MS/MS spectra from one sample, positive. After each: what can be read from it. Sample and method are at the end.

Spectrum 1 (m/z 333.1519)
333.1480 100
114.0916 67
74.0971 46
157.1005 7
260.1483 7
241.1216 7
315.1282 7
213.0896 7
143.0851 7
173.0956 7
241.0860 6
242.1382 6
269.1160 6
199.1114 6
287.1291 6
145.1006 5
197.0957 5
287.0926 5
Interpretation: Fragments with one fitting formula: 114.0916 C6H12NO+, 74.0971 C4H12N+. Eluted at 3.0 min.

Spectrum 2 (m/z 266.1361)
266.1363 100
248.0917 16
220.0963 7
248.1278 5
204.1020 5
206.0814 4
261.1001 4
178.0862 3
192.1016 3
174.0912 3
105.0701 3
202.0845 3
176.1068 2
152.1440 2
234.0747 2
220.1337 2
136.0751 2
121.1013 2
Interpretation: Composition C12H21NNaO4+; not identified further. This ion alone may not settle the call. Eluted at 3.0 min.

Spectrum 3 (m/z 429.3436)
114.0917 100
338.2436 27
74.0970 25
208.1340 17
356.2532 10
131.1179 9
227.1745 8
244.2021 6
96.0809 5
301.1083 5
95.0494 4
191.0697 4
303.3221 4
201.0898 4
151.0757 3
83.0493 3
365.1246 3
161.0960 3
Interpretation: Fragments with one fitting formula: 131.1179 C6H15N2O+, 114.0917 C6H12NO+, 74.0970 C4H12N+. Formula candidates: C22H45N4O4+ (score 0.09, explains 68%). Eluted at 3.0 min.

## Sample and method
Source given for the study: environmental samples
MS platform: Q Exactive
Study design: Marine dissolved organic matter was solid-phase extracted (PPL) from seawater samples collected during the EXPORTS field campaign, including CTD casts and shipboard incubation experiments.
Preparation in this study: PPL solid-phase extraction of seawater DOM; stored at -80 C for two months; untargeted LC-MS/MS in positive mode on Q Exactive.
Material: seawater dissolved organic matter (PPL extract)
Method: LC-MS/MS positive mode, Q Exactive
Setting: shipboard incubation experiment
Title: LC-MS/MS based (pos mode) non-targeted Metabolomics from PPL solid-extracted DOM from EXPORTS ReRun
